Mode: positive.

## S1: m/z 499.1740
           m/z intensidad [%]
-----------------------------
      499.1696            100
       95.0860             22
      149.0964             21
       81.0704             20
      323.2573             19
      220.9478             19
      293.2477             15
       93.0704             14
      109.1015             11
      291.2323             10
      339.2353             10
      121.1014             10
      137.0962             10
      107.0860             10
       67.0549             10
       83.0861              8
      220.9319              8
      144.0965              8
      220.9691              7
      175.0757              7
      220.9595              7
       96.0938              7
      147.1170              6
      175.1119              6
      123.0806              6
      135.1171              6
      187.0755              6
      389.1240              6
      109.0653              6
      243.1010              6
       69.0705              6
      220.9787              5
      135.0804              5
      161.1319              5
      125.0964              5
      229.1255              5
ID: By mass alone: 149.0964 C10H13O+, 147.1170 C11H15+, 137.0962 C9H13O+, 135.1171 C10H15+, 135.0804 C9H11O+, 125.0964 C8H13O+, 123.0806 C8H11O+, 121.1014 C9H13+, 109.1015 C8H13+, 109.0653 C7H9O+, 107.0860 C8H11+, 95.0860 C7H11+, 93.0704 C7H9+, 83.0861 C6H11+, 81.0704 C6H9+, 69.0705 C5H9+, 67.0549 C5H7+. RT 464 s.

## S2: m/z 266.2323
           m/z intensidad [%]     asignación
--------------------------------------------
       59.0499            100       C3H7O+
      215.1204             29
      173.1537             25 C10H21O2+ loss of C3H11NO2
      115.1120             24      C7H15O+
      249.2061             23 C13H29O4+ loss of NH3
      225.1095             15
       57.0706             12        C4H9+
      215.1073              8
      117.0915              6     C6H13O2+
      234.1127              6
      225.1485              5
      206.0808              3
      234.1490              3
       57.0342              2
      206.1167              2
      234.0847              2
      178.0948              2
ID: [M+NH4]+ of C13H28O4; a weak lead is Tri(propylene glycol) butyl ether, CCCCOCC(C)OCC(C)OCC(C)O or something close to it. Likely class: Organooxygen compounds. Estimated probability 0.54. RT 466 s.
Ranked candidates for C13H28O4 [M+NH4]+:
Tri(propylene glycol) butyl ether, CCCCOCC(C)OCC(C)OCC(C)O: 36%
3-[3-(3-butoxypropoxy)propoxy]propan-1-ol, CCCCOCCCOCCCOCCCO: 14%
other: 50%

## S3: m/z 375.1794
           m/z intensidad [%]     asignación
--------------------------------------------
      359.1845            100
      299.1637             75
      220.0252             72
      345.1686             71
      345.1317             67
      299.1277             66 C18H19O4+ loss of C3H8O2
      359.1479             57
      317.1373             56
      257.1166             56
      285.1479             55
      327.1585             54
      285.1122             52 C17H17O4+ loss of C4H10O2
      331.1533             52
      271.1691             49    C18H23O2+
      229.1223             47    C15H17O2+
      331.1894             43
      225.1274             42     C16H17O+
      271.1327             42    C17H19O3+
      239.1068             42    C16H15O2+
      317.1730             41
      239.1434             41     C17H19O+
      257.1541             40    C17H21O2+
      303.1215             40
      313.1441             36 C19H21O4+ loss of C2H6O2
      281.1535             35 C19H21O2+ loss of C2H6O4
      173.0962             34     C12H13O+
      215.1068             34    C14H15O2+
      225.0907             32    C15H13O2+
      303.1588             32 C18H23O4+ loss of C3H4O2
      267.1382             31    C18H19O2+
      201.0910             30    C13H13O2+
      243.1381             28    C16H19O2+
      197.0962             28     C14H13O+
      243.1015             27    C15H15O3+
      327.1227             27 C19H19O5+ loss of C2H8O
      253.1221             27    C17H17O2+
ID: C21H27O6+; most likely C21H26O6 as [M+H]+. No structure assigned. A better scan would help confirm this. Estimated probability 0.72. RT 470 s.

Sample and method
Source given for the study: environmental samples
Study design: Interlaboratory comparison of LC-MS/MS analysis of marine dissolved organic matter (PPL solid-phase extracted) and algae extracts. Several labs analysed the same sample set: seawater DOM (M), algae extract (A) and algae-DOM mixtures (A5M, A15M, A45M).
Run details: material: algae extract 5% in marine DOM; method: laboratory 8; extract: PPL solid-phase extraction
Title: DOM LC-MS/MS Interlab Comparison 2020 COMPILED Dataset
